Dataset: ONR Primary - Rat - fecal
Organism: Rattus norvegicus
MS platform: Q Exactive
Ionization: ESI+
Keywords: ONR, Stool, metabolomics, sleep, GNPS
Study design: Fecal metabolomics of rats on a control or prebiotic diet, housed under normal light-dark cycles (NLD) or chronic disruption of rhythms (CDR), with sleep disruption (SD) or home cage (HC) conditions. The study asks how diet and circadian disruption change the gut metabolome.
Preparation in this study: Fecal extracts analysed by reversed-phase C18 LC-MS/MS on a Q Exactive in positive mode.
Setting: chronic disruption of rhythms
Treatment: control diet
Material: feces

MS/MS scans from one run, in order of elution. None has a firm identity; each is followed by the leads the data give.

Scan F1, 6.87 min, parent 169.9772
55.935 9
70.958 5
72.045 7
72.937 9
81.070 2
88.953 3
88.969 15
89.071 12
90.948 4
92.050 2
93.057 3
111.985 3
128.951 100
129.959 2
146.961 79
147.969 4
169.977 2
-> Reads as inorganic or metal-containing ion.

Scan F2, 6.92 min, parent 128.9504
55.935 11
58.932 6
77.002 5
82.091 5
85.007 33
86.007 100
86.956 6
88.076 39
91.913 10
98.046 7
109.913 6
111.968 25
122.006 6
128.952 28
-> Tentative composition C2H3Cl2O2+. Much of the strong signal is not assigned to this ion.

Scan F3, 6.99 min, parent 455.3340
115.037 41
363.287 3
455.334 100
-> Ion C24H48NaO6+, likely [M+Na]+ of C24H48O6; structure open.
Annotated peaks: 115.037: C3H8NaO3+ | 363.287: C21H40NaO3+ loss of C3H8O3 | 455.334: C24H48NaO6+ precursor

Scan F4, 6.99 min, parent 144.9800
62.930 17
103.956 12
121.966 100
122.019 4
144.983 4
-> Reads as inorganic or metal-containing ion. A better scan would help confirm this.

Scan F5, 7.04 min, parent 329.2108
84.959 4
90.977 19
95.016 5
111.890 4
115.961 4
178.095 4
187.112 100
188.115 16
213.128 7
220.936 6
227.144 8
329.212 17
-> Ion C21H29O3+, likely [M+H]+ of C21H28O3; structure open. Class: Prenol lipids. A better scan would help confirm this.
Annotated peaks: 187.112: C13H15O+ loss of C8H14O2 | 213.128: C15H17O+ loss of C6H12O2 | 227.144: C16H19O+ loss of C5H10O2 | 329.212: C21H29O3+ precursor
Possible structures for C21H28O3 [M+H]+ (probability): methyl 7-oxodehydroabietate, COC(=O)C1(C)CCCC2(C)c3ccc(C(C)C)cc3C(=O)CC12 44% | COC(=O)C1(C)CCCC2(C)c3cc(O)c(C(C)C)cc3C=CC12 9% | C=C(C)c1cc(O)cc2c1CCC1C(C)(C(=O)OC)CCCC21C 8% | not listed 39%

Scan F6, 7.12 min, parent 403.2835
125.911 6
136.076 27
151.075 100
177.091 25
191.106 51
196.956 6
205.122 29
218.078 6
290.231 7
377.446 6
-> Tentative composition C25H39O4+. A better scan would help confirm this.
Annotated peaks: 151.075: C9H11O2+ | 177.091: C11H13O2+ | 205.122: C13H17O2+ loss of C12H22O2

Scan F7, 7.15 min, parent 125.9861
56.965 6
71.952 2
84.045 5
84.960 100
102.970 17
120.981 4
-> Probably not a sample metabolite as such: calcium adduct ion, CaC3H4NO2+.

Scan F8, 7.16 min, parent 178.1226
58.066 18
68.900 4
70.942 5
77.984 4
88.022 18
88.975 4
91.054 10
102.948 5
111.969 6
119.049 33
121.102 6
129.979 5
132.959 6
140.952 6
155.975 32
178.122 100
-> Composition C11H16NO+; not identified further.

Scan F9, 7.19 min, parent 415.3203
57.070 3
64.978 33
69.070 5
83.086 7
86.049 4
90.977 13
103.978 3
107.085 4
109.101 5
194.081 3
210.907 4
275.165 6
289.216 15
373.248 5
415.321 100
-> Composition C27H43O3+; not identified further. A better scan would help confirm this.

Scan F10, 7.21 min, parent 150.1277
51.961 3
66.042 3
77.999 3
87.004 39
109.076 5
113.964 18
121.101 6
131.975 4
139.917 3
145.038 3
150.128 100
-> Tentative composition C10H16N+.

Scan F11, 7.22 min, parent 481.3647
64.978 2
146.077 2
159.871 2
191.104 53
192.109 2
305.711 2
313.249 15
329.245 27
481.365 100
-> Ion C30H50NaO3+, likely [M+Na]+ of C30H50O3; structure open.
Annotated peaks: 191.104: C10H16NaO2+ | 329.245: C20H34NaO2+ loss of C10H16O | 481.365: C30H50NaO3+ precursor

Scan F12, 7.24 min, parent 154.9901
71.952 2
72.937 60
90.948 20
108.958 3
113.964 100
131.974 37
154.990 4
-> Reads as inorganic or metal-containing ion.

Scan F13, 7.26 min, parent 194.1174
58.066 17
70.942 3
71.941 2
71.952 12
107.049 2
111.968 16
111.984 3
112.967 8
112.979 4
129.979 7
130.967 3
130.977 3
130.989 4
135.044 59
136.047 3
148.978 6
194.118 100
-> Ion C11H16NO2+, likely [M]+ of C11H16NO2; structure open.
Annotated peaks: 58.066: C3H8N+ loss of C8H8O2 | 135.044: C8H7O2+ loss of C3H9N | 194.118: C11H16NO2+ precursor
Possible structures for C11H16NO2 [M]+ (probability): (4-carboxyphenyl)methyl-trimethylazanium, C[N+](C)(C)Cc1ccc(C(=O)O)cc1 53% | not listed 47%

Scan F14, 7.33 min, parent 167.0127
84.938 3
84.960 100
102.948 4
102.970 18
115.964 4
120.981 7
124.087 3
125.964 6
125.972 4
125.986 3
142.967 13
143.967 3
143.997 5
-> Reads as inorganic or metal-containing ion.

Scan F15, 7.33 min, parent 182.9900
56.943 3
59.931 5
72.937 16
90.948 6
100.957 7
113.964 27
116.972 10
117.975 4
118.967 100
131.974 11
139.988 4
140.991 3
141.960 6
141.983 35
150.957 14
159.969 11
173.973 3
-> Reads as inorganic or metal-containing ion.
